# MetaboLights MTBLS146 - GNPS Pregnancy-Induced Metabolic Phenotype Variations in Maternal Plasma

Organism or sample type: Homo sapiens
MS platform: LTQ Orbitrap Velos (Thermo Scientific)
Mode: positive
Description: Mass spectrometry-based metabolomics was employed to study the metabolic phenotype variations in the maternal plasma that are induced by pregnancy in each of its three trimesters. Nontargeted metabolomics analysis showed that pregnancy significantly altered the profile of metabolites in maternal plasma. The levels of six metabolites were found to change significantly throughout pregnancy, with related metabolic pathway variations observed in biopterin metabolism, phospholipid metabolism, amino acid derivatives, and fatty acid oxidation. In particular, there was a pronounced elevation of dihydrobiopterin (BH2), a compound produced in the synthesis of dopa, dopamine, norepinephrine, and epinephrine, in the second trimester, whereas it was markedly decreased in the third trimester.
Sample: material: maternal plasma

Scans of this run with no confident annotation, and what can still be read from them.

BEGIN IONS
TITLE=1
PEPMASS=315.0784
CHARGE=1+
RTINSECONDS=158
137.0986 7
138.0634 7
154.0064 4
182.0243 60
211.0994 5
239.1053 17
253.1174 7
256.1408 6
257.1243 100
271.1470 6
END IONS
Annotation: Best ion formula, uncertain: C10H16N2NaO8+. A better scan would help confirm this. Much of the strong signal is not assigned to this ion.

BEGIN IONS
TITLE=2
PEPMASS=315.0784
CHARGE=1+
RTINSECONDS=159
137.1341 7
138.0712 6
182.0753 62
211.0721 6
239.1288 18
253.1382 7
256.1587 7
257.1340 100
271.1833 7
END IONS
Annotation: Ion formula C10H16N2NaO8+; adduct and structure open. A better scan would help confirm this. Much of the strong signal is not assigned to this ion.

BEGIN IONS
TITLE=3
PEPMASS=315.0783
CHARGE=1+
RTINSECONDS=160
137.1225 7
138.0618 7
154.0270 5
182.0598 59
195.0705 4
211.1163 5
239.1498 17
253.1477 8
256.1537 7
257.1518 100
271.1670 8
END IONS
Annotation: Ion formula C10H16N2NaO8+; adduct and structure open. A better scan would help confirm this. Much of the strong signal is not assigned to this ion.

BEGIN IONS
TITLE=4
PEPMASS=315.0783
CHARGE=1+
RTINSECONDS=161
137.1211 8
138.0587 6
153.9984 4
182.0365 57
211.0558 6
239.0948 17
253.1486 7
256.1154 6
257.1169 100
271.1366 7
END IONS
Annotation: Best ion formula, uncertain: C10H16N2NaO8+. A better scan would help confirm this. Much of the strong signal is not assigned to this ion.

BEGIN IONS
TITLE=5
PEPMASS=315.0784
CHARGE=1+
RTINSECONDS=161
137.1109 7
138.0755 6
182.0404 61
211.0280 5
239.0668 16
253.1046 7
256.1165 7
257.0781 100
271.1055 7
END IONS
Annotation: Tentatively EDTA, O=C(O)CN(CCN(CC(=O)O)CC(=O)O)CC(=O)O or a related isomer (C10H16N2O8, [M+Na]+). Class: Carboxylic acids and derivatives. (p = 0.66).
Possible structures for C10H16N2O8 [M+Na]+ (probability): 0.48 EDTA, O=C(O)CN(CCN(CC(=O)O)CC(=O)O)CC(=O)O | 0.52 not listed

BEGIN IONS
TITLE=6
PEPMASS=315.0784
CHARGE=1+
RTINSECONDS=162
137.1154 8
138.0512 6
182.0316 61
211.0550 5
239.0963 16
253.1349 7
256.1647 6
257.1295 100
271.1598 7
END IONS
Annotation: Best ion formula, uncertain: C10H16N2NaO8+. A better scan would help confirm this. Much of the strong signal is not assigned to this ion.

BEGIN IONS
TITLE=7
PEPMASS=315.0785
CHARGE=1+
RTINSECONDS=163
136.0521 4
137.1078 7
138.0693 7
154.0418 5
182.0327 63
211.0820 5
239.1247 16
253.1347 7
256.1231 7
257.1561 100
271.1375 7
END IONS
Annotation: Best ion formula, uncertain: C10H16N2NaO8+. A better scan would help confirm this. Much of the strong signal is not assigned to this ion.

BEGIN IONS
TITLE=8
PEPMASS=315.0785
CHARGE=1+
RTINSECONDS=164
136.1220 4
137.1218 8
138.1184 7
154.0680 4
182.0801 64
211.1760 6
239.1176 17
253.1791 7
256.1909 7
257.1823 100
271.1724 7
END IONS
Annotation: Best ion formula, uncertain: C10H16N2NaO8+. A better scan would help confirm this. Much of the strong signal is not assigned to this ion.

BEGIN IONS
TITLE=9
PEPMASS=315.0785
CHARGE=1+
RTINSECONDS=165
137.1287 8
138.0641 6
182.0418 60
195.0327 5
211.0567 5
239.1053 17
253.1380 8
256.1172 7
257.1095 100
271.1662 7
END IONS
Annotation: Best ion formula, uncertain: C10H16N2NaO8+. A better scan would help confirm this. Much of the strong signal is not assigned to this ion.

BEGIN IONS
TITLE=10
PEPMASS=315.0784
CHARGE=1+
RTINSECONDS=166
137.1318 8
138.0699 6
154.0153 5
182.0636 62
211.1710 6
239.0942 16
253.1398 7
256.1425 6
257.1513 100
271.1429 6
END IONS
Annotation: Best ion formula, uncertain: C10H16N2NaO8+. A better scan would help confirm this. Much of the strong signal is not assigned to this ion.

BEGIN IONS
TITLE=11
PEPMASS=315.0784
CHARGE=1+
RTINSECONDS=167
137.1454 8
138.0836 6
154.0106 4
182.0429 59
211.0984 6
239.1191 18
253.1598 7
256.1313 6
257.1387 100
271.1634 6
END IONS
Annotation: Best ion formula, uncertain: C10H16N2NaO8+. A better scan would help confirm this. Much of the strong signal is not assigned to this ion.

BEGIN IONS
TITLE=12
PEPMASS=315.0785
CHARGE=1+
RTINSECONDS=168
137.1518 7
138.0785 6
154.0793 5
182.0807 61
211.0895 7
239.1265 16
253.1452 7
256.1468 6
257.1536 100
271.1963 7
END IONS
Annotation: Best ion formula, uncertain: C10H16N2NaO8+. A better scan would help confirm this. Much of the strong signal is not assigned to this ion.

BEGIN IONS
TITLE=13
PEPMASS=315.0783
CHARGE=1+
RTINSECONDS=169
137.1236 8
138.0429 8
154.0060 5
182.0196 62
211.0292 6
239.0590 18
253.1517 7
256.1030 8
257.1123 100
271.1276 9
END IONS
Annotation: Best ion formula, uncertain: C10H16N2NaO8+. A better scan would help confirm this. Much of the strong signal is not assigned to this ion.

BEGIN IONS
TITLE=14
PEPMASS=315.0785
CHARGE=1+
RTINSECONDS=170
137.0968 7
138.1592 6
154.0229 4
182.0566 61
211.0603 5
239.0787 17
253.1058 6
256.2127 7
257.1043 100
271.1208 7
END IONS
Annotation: Best ion formula, uncertain: C10H16N2NaO8+. A better scan would help confirm this. Much of the strong signal is not assigned to this ion.

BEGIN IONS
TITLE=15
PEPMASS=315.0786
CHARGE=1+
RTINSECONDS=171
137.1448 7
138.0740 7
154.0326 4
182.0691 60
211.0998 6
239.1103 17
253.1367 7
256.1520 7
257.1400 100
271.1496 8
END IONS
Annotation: Best ion formula, uncertain: C10H16N2NaO8+. A better scan would help confirm this. Much of the strong signal is not assigned to this ion.

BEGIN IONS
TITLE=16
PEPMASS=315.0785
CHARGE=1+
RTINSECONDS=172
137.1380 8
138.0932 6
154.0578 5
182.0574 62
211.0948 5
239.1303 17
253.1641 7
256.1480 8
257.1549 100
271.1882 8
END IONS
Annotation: Best ion formula, uncertain: C10H16N2NaO8+. A better scan would help confirm this. Much of the strong signal is not assigned to this ion.

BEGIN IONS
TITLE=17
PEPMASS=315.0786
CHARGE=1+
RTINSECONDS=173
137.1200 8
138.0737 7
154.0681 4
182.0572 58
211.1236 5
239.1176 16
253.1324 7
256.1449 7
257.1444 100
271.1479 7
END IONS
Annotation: Best ion formula, uncertain: C10H16N2NaO8+. A better scan would help confirm this. Much of the strong signal is not assigned to this ion.

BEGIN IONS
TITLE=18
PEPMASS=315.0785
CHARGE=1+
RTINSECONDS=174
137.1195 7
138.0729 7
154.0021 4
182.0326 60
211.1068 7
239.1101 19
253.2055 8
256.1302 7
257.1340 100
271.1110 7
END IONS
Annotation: Best ion formula, uncertain: C10H16N2NaO8+. A better scan would help confirm this. Much of the strong signal is not assigned to this ion.

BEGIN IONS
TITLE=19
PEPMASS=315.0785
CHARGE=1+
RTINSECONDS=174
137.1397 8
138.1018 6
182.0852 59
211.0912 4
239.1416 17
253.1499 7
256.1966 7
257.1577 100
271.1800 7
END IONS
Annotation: Best ion formula, uncertain: C10H16N2NaO8+. A better scan would help confirm this. Much of the strong signal is not assigned to this ion.
